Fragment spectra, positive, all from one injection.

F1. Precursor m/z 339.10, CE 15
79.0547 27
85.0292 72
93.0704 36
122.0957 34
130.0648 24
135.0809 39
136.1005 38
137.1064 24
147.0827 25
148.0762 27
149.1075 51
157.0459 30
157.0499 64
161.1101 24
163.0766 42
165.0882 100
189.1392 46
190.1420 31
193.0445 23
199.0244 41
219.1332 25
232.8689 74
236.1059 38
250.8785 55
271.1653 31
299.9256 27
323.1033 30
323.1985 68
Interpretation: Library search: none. No formula scored well. Small ions: 137.1064 C8H13N2+, 135.0809 C9H11O+, 130.0648 C9H8N+, 122.0957 C8H12N+, 93.0704 C7H9+, 85.0292 C4H5O2+, 79.0547 C6H7+. RT 426 s.

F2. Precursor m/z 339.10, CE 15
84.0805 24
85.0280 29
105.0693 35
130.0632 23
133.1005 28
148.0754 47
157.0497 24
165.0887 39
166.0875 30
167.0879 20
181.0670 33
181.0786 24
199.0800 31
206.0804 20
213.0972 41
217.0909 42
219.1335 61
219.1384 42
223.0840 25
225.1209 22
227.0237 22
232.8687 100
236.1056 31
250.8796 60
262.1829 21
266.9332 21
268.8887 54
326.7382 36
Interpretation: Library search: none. No formula scored well. Small ions: 133.1005 C10H13+, 105.0693 C8H9+, 85.0280 C4H5O2+, 84.0805 C5H10N+. RT 428 s.

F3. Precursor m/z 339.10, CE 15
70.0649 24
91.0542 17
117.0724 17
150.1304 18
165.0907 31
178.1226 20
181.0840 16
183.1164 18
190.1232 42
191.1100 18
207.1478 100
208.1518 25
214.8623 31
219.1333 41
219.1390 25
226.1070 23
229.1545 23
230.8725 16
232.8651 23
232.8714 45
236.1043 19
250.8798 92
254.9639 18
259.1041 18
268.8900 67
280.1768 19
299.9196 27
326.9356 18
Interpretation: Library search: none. No formula scored well. Small ions: 91.0542 C7H7+, 70.0649 C4H8N+. RT 430 s.

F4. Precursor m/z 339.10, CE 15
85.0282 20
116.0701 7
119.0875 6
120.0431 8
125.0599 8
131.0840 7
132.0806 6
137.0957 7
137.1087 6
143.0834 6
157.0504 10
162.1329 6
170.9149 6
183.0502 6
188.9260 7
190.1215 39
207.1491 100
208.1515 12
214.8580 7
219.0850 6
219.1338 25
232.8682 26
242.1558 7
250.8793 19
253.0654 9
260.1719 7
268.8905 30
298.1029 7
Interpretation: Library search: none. No formula scored well. Small ions: 132.0806 C9H10N+, 125.0599 C7H9O2+, 116.0701 C5H10NO2+, 85.0282 C4H5O2+. RT 432 s.

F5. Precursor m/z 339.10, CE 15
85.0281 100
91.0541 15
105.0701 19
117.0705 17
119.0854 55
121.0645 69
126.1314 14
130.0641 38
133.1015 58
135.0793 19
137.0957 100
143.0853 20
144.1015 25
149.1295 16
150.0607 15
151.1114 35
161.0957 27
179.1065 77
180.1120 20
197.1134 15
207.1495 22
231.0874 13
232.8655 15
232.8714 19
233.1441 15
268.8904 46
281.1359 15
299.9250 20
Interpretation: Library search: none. No formula scored well. Small ions: 143.0853 C11H11+, 133.1015 C10H13+, 130.0641 C9H8N+, 119.0854 C9H11+, 117.0705 C9H9+, 105.0701 C8H9+, 91.0541 C7H7+, 85.0281 C4H5O2+. RT 436 s.

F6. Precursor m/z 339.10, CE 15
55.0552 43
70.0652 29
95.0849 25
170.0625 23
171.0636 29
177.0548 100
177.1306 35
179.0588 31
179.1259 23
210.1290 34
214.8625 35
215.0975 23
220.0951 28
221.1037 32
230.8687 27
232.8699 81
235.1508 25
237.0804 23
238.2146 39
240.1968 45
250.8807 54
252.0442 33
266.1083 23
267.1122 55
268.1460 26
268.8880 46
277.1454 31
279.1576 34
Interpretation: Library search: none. No formula scored well. Small ions: 95.0849 C7H11+, 70.0652 C4H8N+. RT 441 s.

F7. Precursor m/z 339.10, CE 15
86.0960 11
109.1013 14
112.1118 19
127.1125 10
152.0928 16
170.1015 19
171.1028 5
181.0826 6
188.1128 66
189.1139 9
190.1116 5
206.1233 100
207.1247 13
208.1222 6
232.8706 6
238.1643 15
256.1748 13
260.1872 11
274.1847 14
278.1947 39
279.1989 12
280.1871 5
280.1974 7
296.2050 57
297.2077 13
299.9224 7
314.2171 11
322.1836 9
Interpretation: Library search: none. No formula scored well. Small ions: 112.1118 C7H14N+, 109.1013 C8H13+, 86.0960 C5H12N+. RT 447 s.

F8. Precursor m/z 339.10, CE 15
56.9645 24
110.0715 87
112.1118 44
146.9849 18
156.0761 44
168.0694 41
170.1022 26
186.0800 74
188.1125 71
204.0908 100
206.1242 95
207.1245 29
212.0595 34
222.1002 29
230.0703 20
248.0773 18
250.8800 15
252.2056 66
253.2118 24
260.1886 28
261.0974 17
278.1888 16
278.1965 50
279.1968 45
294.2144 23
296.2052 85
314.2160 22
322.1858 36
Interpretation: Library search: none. No formula scored well. Small ions: 170.1022 C6H12N5O+, 112.1118 C7H14N+. RT 449 s.

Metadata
Instrument: Waters SYNAPT G2-S
